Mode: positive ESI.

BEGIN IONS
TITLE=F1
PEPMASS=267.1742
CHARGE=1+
167.086 4 C13H11+
207.100 6
207.117 21 C16H15+
208.122 4
209.132 6 C16H17+
220.125 13 C17H16+•
221.133 6 C17H17+
249.112 4
249.165 38
267.175 100 C19H23O+ precursor
END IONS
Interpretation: Ion formula C19H23O+; adduct and structure open. (p = 0.99). Eluted at 2.9 min.

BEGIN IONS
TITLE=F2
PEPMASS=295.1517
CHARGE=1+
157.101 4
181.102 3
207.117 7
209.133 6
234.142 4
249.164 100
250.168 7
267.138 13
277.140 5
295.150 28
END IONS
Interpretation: Tentative composition C14H24NaO5+. A better scan would help confirm this. Some main peaks are unassigned, so the spectrum may be mixed. Eluted at 2.9 min.

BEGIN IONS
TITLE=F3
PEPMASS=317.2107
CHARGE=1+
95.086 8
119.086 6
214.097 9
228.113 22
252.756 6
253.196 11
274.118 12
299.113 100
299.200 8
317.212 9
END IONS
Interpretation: Tentative composition C20H29O3+. Another ion of the same compound would help confirm this. Some main peaks are unassigned, so the spectrum may be mixed. Eluted at 3.0 min.

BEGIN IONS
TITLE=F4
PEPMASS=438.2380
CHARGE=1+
72.081 38 C4H10N+
86.097 28 C5H12N+
120.081 12 C8H10N+
129.103 11 C6H13N2O+
147.044 100 C9H7O2+
183.845 8
204.102 64 C12H14NO2+
221.129 11 C12H17N2O2+
292.202 60 C16H26N3O2+
438.241 41 C25H32N3O4+ precursor
END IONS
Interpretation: [M+H]+ of C25H31N3O4; best candidate, uncertain: Dicoumaroyl Spermidine, O=C(C=Cc1ccc(O)cc1)NCCCCNCCCNC(=O)C=Cc1ccc(O)cc1. (p = 0.50). Eluted at 3.0 min.
Ranked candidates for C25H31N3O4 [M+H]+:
  Dicoumaroyl Spermidine, O=C(C=Cc1ccc(O)cc1)NCCCCNCCCNC(=O)C=Cc1ccc(O)cc1 0.50
  O=C1CC(c2ccc(O)cc2)NCCCN(C(=O)C=Cc2ccc(O)cc2)CCCCN1 0.09
  O=C1CC(c2ccc(O)cc2)NCCCCN(C(=O)C=Cc2ccc(O)cc2)CCCN1 (in silico) 0.03
  none of these 0.38

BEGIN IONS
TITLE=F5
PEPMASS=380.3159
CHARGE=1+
58.066 4 C3H8N+
91.054 40 C7H7+
158.154 4 C9H20NO+
223.149 5
225.163 3
270.243 4 C16H32NO2+
288.254 12 C16H34NO3+
313.849 3
353.826 4
380.316 100 C23H42NO3+ precursor
END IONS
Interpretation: Tentative composition C23H42NO3+. A better scan would help confirm this. (p = 0.90). Eluted at 3.2 min.

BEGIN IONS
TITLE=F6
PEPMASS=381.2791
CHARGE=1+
57.971 13
91.054 100 C7H7+
95.086 22 C7H11+
102.086 13
136.077 17
145.101 20 C11H13+
279.711 16
288.251 24
363.268 16 C26H35O+
381.278 81 C26H37O2+ precursor
END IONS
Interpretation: Tentative composition C26H37O2+. A better scan would help confirm this. (p = 0.79). Eluted at 3.2 min.

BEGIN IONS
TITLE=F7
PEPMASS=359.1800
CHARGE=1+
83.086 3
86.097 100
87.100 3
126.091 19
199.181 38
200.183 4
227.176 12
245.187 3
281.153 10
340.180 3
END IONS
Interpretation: Small ions: 126.091 C7H12NO+, 86.097 C5H12N+. Ranked ion formulas (unconfirmed): C16H27N2O7+ 0.19. Eluted at 3.2 min.

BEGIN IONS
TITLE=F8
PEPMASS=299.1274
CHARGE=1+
107.049 43 C7H7O+
133.065 30 C9H9O+
147.116 16 C11H15+
161.060 28 C10H9O2+
197.132 35 C15H17+
211.149 29 C16H19+
238.171 40
253.195 100
263.108 71 C18H15O2+
281.117 89 C18H17O3+
END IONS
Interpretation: Ion formula C18H19O4+; adduct and structure open. (p = 1.00). Eluted at 3.3 min.

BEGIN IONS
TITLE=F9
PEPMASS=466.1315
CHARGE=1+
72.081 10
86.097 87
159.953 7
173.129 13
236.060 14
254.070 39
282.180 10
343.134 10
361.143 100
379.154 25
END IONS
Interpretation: Small ions: 173.129 C8H17N2O2+, 86.097 C5H12N+, 72.081 C4H10N+. Eluted at 3.3 min.

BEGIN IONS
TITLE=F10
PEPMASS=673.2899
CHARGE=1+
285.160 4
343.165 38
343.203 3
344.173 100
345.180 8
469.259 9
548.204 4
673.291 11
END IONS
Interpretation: Ranked ion formulas (unconfirmed): C41H41N2O7+ 0.20. Eluted at 3.4 min.

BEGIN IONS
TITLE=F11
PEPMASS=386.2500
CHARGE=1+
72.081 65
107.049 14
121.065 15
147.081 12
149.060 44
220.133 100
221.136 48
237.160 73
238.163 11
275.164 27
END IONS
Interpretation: Small ions: 121.065 C8H9O+, 107.049 C7H7O+, 72.081 C4H10N+. Eluted at 3.5 min.

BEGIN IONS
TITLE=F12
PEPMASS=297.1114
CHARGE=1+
133.065 100 C9H9O+
134.068 7
145.101 8 C11H13+
149.060 8 C9H9O2+
165.055 12 C9H9O3+
215.180 13
232.928 15
250.939 10
279.100 10
297.112 32 C18H17O4+ precursor
END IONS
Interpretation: Tentative composition C18H17O4+. (p = 0.78). Eluted at 3.6 min.
Ranked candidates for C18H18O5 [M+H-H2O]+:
  4-Hydroxyenterolactone, O=C1OCC(Cc2cccc(O)c2)C1Cc1ccc(O)c(O)c1 0.06
  5-Hydroxyenterolactone, O=C1OCC(Cc2cccc(O)c2)C1Cc1cc(O)cc(O)c1 0.04
  none of these 0.90

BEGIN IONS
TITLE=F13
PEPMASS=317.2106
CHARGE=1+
95.086 7 C7H11+
121.102 9 C9H13+
133.101 9 C10H13+
147.118 15 C11H15+
149.097 9 C10H13O+
209.118 8 C12H17O3+
253.195 17 C19H25+
271.207 23
299.201 14 C20H27O2+
317.212 100 C20H29O3+ precursor
END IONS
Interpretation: Likely formula C20H28O3 ([M+H]+, ion C20H29O3+). (p = 0.82). Eluted at 3.8 min.
Ranked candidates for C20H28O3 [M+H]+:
  C=C1C(=O)C23CCC4C(C)(C(=O)O)CCCC4(C)C2CCC1C3 0.06
  C=CC1(C)CC2CCC3C(C)(C(=O)O)CCCC3(C)C2=CC1=O 0.04
  none of these 0.90

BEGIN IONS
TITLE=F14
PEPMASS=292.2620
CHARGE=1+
58.066 15 C3H8N+
67.055 5 C5H7+
91.054 51 C7H7+
93.070 4 C7H9+
95.086 3 C7H11+
151.112 7 C10H15O+
168.103 6
200.201 20 C12H26NO+
229.158 5
292.263 100 C19H34NO+ precursor
END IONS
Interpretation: Likely formula C19H34NO ([M]+, ion C19H34NO+). (p = 0.84). Eluted at 3.8 min.
Ranked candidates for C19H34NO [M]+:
  C[N+](C)(CCCCCCCCCCO)Cc1ccccc1 (in silico) 0.17
  none of these 0.83

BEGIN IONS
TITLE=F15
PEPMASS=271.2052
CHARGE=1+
81.070 12 C6H9+
109.101 24 C8H13+
147.117 13 C11H15+
165.070 23
171.117 12 C13H15+
173.133 12 C13H17+
183.081 12
197.132 12 C15H17+
253.196 61 C19H25+
271.205 100 C19H27O+ precursor
END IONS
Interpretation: [M+H-H2O]+ of C19H28O2; best candidate, uncertain: Dehydroepiandrosterone, CC12CCC3C(CC=C4CC(O)CCC43C)C1CCC2=O. (p = 0.67). Eluted at 4.1 min.
Ranked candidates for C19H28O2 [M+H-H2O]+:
  Dehydroepiandrosterone, CC12CCC3C(CC=C4CC(O)CCC43C)C1CCC2=O 0.67
  CC(C=O)=CC=CC1C(C)C=CC2CC(C)C(O)C(C)C21 0.04
  C=CC1(C)C=C2CCC3C(=C)C(O)CCC3(C)C2CC1O 0.04
  none of these 0.25

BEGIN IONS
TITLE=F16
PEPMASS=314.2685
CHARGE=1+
114.128 100
182.155 5 C11H20NO+
200.166 7
251.181 5
269.190 9
END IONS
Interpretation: Tentative composition C18H36NO3+. Another ion of the same compound would help confirm this. (p = 0.57). Eluted at 4.4 min.

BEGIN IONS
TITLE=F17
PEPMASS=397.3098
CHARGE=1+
81.070 15 C6H9+
95.086 14 C7H11+
109.101 29 C8H13+
145.101 14 C11H13+
159.117 16 C12H15+
211.148 13 C16H19+
253.195 16 C19H25+
272.128 63
379.300 46 C27H39O+
397.310 100 C27H41O2+ precursor
END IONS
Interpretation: Ion formula C27H41O2+; adduct and structure open. (p = 1.00). Eluted at 4.5 min.

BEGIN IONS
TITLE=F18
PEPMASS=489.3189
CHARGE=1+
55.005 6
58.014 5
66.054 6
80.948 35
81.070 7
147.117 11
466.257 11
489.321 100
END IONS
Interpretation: Ion formula C27H46NaO6+; adduct and structure open. A better scan would help confirm this. Eluted at 4.6 min.

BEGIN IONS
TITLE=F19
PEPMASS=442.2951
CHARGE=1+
72.081 53 C4H10N+
91.054 36 C7H7+
97.101 6 C7H13+
116.107 4 C6H14NO+
143.107 5 C8H15O2+
350.234 19 C20H32NO4+
442.295 100 C27H40NO4+ precursor
END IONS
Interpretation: Tentative composition C27H40NO4+. (p = 0.74). Eluted at 4.6 min.
Ranked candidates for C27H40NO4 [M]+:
  CC(C)(CC(C)(C)c1ccc(OCCOCC[N+](C)(C)Cc2ccccc2)cc1)C(=O)O (in silico) 0.12
  none of these 0.88

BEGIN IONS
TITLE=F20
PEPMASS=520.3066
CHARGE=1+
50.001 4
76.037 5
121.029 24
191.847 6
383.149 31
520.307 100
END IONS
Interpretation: Tentative composition C27H47NNaO5S+. Another ion of the same compound would help confirm this. Eluted at 4.7 min.

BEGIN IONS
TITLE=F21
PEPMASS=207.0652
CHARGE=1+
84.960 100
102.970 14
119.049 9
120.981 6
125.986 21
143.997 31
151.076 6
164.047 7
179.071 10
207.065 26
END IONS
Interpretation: Likely calcium adduct ion: CaC5H15N2O4+. (p = 0.91). Eluted at 4.7 min.

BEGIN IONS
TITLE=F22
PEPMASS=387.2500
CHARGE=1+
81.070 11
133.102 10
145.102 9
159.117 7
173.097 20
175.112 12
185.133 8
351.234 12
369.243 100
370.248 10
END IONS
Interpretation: Small ions: 159.117 C12H15+, 145.102 C11H13+, 133.102 C10H13+, 81.070 C6H9+. Eluted at 4.8 min.

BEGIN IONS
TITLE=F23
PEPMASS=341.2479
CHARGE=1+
81.070 20 C6H9+
95.086 24 C7H11+
105.070 29 C8H9+
145.102 32 C11H13+
147.117 26 C11H15+
157.101 10 C12H13+
159.117 17 C12H15+
199.148 10 C15H19+
323.239 18
341.247 100 C23H33O2+ precursor
END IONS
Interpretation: Likely formula C23H36O4 ([M+H-2H2O]+, ion C23H33O2+). Class: Steroids and steroid derivatives. (p = 0.85). Eluted at 4.8 min.

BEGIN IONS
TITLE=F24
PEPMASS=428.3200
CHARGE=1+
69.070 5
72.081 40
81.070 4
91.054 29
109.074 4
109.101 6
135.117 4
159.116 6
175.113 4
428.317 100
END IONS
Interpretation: Small ions: 135.117 C10H15+, 109.101 C8H13+, 91.054 C7H7+, 81.070 C6H9+, 72.081 C4H10N+, 69.070 C5H9+. Eluted at 4.8 min.

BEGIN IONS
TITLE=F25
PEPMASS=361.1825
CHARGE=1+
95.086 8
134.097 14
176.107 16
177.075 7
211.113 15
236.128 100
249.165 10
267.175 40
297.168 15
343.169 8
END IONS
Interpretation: Neutral losses: CH2O2 + H2O to 297.168. Small ions: 134.097 C9H12N+, 95.086 C7H11+. Eluted at 4.9 min.

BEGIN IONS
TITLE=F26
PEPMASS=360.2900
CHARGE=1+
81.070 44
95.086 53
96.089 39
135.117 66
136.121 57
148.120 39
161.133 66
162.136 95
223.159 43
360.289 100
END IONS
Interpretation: Small ions: 135.117 C10H15+, 95.086 C7H11+, 81.070 C6H9+. Eluted at 5.1 min.

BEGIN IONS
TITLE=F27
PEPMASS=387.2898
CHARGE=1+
81.070 22 C6H9+
95.086 11 C7H11+
147.117 25 C11H15+
149.096 100 C10H13O+
159.117 24 C12H15+
161.133 28 C12H17+
173.132 11 C13H17+
337.254 21 C24H33O+
369.278 60 C25H37O2+
387.291 31 C25H39O3+ precursor
END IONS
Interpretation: Likely COC(=O)CCC(C)C1CCC2C3C(O)C(O)C4CC(O)CCC4(C)C3CCC12C or a close isomer (C25H42O5, [M+H-2H2O]+). Class: Steroids and steroid derivatives. (p = 0.79). Eluted at 5.3 min.
Ranked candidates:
  COC(=O)CCC(C)C1CCC2C3C(O)C(O)C4CC(O)CCC4(C)C3CCC12C as [M+H-2H2O]+ 0.12
  COC(=O)CCC(C)C1CCC2C3C(O)CC4(O)CC(O)CCC4(C)C3CCC12C as [M+H-2H2O]+ 0.08
  COC(=O)CCC(C)C1CCC2C3CC(=O)C4CC(O)CCC4(C)C3CCC12C as [M+H-H2O]+ 0.04
  none of these 0.76

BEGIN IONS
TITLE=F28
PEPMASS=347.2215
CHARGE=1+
58.066 8
78.029 7
91.054 40 C7H7+
94.093 8
165.091 100 C10H13O2+
191.106 9 C12H15O2+
203.106 30 C13H15O2+
205.123 30 C13H17O2+
254.250 9
347.221 34 C21H31O4+ precursor
END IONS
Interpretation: Likely formula C21H30O4 ([M+H]+, ion C21H31O4+). (p = 0.81). Eluted at 5.3 min.
Ranked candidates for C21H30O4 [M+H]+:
  7'-carboxy-alpha-tocotrienol, CC(=CCCC1(C)CCc2c(C)c(O)c(C)c(C)c2O1)CCC(=O)O 0.44
  CCOC(=O)C(C)=CCCC1(C)CCc2c(C)c(O)c(C)c(C)c2O1 0.17
  CC(=O)Oc1c(C)c(C)c2c(c1C)CCC(C)(CCCC1(C)CO1)O2 0.04
  none of these 0.35

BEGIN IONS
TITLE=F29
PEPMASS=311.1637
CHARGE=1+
95.086 8 C7H11+
147.118 7 C11H15+
159.081 6 C11H11O+
173.097 28 C12H13O+
174.104 45 C12H14O+•
253.125 8
265.870 7
283.170 25 C19H23O2+
286.234 7
311.164 100 C20H23O3+ precursor
END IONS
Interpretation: Ion formula C20H23O3+; adduct and structure open. A better scan would help confirm this. (p = 0.94). Eluted at 5.7 min.

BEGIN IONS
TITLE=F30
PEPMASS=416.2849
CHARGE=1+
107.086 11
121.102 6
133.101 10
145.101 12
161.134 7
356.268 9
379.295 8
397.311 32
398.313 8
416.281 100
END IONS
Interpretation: Tentative composition C24H40NaO4+. The selected precursor is its M+1 isotope peak. Eluted at 5.8 min.

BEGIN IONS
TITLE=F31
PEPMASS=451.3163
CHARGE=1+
55.043 6
57.931 6
61.040 100
70.981 6
101.041 7
188.157 8
280.886 7
355.263 30 C24H35O2+
373.276 23
404.455 7
END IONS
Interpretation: Likely formula C25H42N2O5 ([M+H]+, ion C25H43N2O5+). A better scan would help confirm this. (p = 0.77). Eluted at 5.8 min.
Ranked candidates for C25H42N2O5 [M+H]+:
  CC(CCC(=O)O)C1CCC2C3C(O)CC4CC(NC(N)=O)CCC4(C)C3CC(O)C12C (in silico) 0.12
  none of these 0.88

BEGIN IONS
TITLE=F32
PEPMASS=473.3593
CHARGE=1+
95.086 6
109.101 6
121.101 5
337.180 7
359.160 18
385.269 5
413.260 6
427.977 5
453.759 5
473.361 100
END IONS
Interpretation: Small ions: 121.101 C9H13+, 109.101 C8H13+, 95.086 C7H11+. Eluted at 6.1 min.

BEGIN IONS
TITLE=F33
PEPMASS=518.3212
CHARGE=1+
76.960 4
86.096 9 C5H12N+
104.107 100 C5H14NO+
146.982 9 C2H5NaO4P+
205.138 5
320.328 4 C20H43NNa+
453.308 5
459.248 48 C21H41NaO7P+
474.801 5
518.324 8 C24H50NNaO7P+ precursor
END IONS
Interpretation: Probably LPC 16:0, C24H50NO7P, as [M+Na]+. (p = 0.71). Eluted at 6.2 min.

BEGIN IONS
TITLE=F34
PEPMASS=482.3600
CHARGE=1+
86.097 13 C5H12N+
96.887 3
104.107 100 C5H14NO+
105.111 4
125.000 5 C2H6O4P+
184.074 13 C5H15NO4P+
323.223 3
393.060 3
469.970 3
482.359 13 C24H53NO6P+ precursor
END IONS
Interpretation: Probably LPC O-16:0, C24H52NO6P, as [M+H]+. (p = 0.83). Eluted at 6.4 min.

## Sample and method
Source: Rattus norvegicus
MS platform: Q Exactive
Preparation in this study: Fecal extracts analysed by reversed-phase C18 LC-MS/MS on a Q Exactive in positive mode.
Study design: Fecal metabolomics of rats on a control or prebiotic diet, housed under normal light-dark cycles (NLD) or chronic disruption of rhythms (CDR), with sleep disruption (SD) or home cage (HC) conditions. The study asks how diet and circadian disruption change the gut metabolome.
Treatment: prebiotic diet
Material: feces
Setting: chronic disruption of rhythms
Data set: ONR Primary - Rat - fecal
Keywords: ONR, Stool, metabolomics, sleep, GNPS
Repository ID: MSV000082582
